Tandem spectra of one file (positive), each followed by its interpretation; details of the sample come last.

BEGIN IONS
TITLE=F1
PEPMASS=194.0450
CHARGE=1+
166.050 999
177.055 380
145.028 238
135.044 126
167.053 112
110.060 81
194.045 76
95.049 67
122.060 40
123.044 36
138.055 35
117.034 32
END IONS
Composition C9H8NO4+; not identified further. Confidence 1.00. RT = 2.4 min.
Peak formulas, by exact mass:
  194.045 precursor
  166.050 C8H8NO3+
  135.044 C8H7O2+
  110.060 C6H8NO+
  95.049 C6H7O+
Ranked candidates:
  DIMBOA, COc1ccc2c(c1)OC(O)C(=O)N2O as [M+H-H2O]+ 30%
  6-methoxy-2-oxo-1,3-benzoxazole-3-carbaldehyde, COc1ccc2c(c1)oc(=O)n2C=O as [M+H]+ 5%
  other 65%

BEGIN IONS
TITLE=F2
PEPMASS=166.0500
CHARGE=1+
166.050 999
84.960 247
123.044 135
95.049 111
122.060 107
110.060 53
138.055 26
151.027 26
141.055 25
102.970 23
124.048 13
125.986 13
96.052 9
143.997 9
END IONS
Composition C8H8NO3+; not identified further. Class: Benzoxazoles. Possibly formed in the source. Confidence 1.00. RT = 2.4 min.
Peak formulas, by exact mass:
  166.050 precursor
  151.027 C7H5NO3+•
  138.055 C7H8NO2+
  123.044 C7H7O2+
  122.060 C7H8NO+
  110.060 C6H8NO+
  95.049 C6H7O+

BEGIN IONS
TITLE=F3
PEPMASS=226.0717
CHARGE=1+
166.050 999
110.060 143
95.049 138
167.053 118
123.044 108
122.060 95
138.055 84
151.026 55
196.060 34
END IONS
[M+H]+ of C10H11NO5; best candidate, uncertain: HDMBOA, COc1ccc2c(c1)OC(O)C(=O)N2OC. Confidence 0.66. RT = 2.3 min.
Peak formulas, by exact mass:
  166.050 C8H8NO3+
  138.055 C7H8NO2+
  123.044 C7H7O2+
  122.060 C7H8NO+
  110.060 C6H8NO+
  95.049 C6H7O+
Ranked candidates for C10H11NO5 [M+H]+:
  HDMBOA, COc1ccc2c(c1)OC(O)C(=O)N2OC 66%
  4-hydroxy-2,7-dimethoxy-1,4-benzoxazin-3-one, COc1ccc2c(c1)OC(OC)C(=O)N2O 4%
  COC(=O)C(=O)Nc1cc(OC)ccc1O (in silico) 3%
  other 27%

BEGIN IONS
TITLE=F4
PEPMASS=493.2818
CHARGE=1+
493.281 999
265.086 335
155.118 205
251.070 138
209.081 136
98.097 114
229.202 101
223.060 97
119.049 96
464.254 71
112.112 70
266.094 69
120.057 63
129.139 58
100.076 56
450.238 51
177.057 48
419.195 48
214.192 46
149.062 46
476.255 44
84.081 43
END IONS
Tentatively O=C1C2c3cc(ccc3OC2c2ccc(O)cc2)C2CC(O)=NCCCN1CCCCNCCCN2 or a related isomer (C28H36N4O4, [M+H]+). Confidence 0.51. RT = 2.4 min.
Peak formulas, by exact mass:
  493.281 precursor
  476.255 C28H34N3O4+
  464.254 C27H34N3O4+
  450.238 C26H32N3O4+
  419.195 C25H27N2O4+
  265.086 C17H13O3+
  251.070 C16H11O3+
  229.202 C11H25N4O+
  214.192 C11H24N3O+
  209.081 C11H13O4+
  177.057 C13H7N+•
  155.118 C8H15N2O+
  129.139 C7H17N2+
  120.057 C8H8O+•
  119.049 C8H7O+
  112.112 C7H14N+
  100.076 C5H10NO+
  98.097 C6H12N+
  84.081 C5H10N+
Ranked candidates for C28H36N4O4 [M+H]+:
  O=C1C2c3cc(ccc3OC2c2ccc(O)cc2)C2CC(O)=NCCCN1CCCCNCCCN2 38%
  O=C1CC2NCCCNCCCCN(CCCN1)C(=O)C=Cc1ccc(O)c(c1)Oc1ccc2cc1 12%
  O=C1CC2NCCCNCCCCN(CCCN1)C(=O)C1c3c(cccc32)OC1c1ccc(O)cc1 6%
  other 44%

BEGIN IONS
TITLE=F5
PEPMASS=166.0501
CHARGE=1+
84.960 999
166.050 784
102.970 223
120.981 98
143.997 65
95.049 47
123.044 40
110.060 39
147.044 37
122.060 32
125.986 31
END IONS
Composition C8H8NO3+; not identified further. Possibly formed in the source. Much of the strong signal is not assigned to this ion. RT = 2.3 min

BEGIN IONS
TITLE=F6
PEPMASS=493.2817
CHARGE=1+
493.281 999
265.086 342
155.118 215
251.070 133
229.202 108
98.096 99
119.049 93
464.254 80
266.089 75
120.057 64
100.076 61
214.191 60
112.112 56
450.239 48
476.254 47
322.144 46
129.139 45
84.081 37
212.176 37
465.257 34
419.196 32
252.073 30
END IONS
Tentatively O=C1C2c3cc(ccc3OC2c2ccc(O)cc2)C2CC(O)=NCCCN1CCCCNCCCN2 or a related isomer (C28H36N4O4, [M+H]+). Class: 2-arylbenzofuran flavonoids. Confidence 0.52. RT = 2.3 min.
Peak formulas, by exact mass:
  493.281 precursor
  476.254 C28H34N3O4+
  464.254 C27H34N3O4+
  450.239 C26H32N3O4+
  419.196 C25H27N2O4+
  322.144 C20H20NO3+
  265.086 C17H13O3+
  251.070 C16H11O3+
  229.202 C11H25N4O+
  214.191 C11H24N3O+
  212.176 C11H22N3O+
  155.118 C8H15N2O+
  129.139 C7H17N2+
  120.057 C8H8O+•
  119.049 C8H7O+
  112.112 C7H14N+
  100.076 C5H10NO+
  98.096 C6H12N+
  84.081 C5H10N+
Ranked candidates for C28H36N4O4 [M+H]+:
  O=C1C2c3cc(ccc3OC2c2ccc(O)cc2)C2CC(O)=NCCCN1CCCCNCCCN2 35%
  O=C1CC2NCCCNCCCCN(CCCN1)C(=O)C=Cc1ccc(O)c(c1)Oc1ccc2cc1 12%
  O=C1CC2NCCCNCCCCN(CCCN1)C(=O)C1c3c(cccc32)OC1c1ccc(O)cc1 11%
  O=C1CC2NCCCCNCCCN(CCCN1)C(=O)C1c3cc2ccc3OC1c1ccc(O)cc1 6%
  other 36%

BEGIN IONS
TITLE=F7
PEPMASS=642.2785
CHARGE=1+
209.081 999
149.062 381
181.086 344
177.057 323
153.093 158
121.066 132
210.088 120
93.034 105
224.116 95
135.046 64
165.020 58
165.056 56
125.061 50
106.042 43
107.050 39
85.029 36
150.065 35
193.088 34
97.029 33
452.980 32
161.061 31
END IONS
Tentative composition C30H44NO14+. This scan alone may not settle the call. Confidence 0.88. RT = 2.3 min.
Peak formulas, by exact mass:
  210.088 C11H14O4+•
  209.081 C11H13O4+
  181.086 C10H13O3+
  177.057 C13H7N+•
  93.034 C6H5O+

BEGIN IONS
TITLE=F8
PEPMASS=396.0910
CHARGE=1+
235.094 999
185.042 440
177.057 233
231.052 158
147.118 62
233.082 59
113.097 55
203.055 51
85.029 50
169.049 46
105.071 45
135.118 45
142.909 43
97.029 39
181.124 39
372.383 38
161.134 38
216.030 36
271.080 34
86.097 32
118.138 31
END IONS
Tentatively DIMBOA + O-Hex, COc1ccc2c(c1)OC(OC1OC(CO)C(O)C(O)C1O)C(=O)N2O or a related isomer (C15H19NO10, [M+Na]+). This scan alone may not settle the call. Confidence 0.64. RT = 2.3 min.
Peak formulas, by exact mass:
  235.094 C11H16NaO4+
  231.052 C12H9NO4+•
  203.055 C8H11O6+
  185.042 C6H10NaO5+
  177.057 C13H7N+•
  169.049 C8H9O4+
  105.071 C8H9+
  85.029 C4H5O2+
Ranked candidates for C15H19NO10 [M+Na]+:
  DIMBOA + O-Hex, COc1ccc2c(c1)OC(OC1OC(CO)C(O)C(O)C1O)C(=O)N2O 64%
  other 36%

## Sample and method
Organism or sample type: Zea mays
Acquired on: Q-Exactive
Preparation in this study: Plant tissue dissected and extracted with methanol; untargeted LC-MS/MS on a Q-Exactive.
Treatment: untreated control
Extract: methanol
Material: corn plant tissue
Title: Corn-Bacillus Interaction V
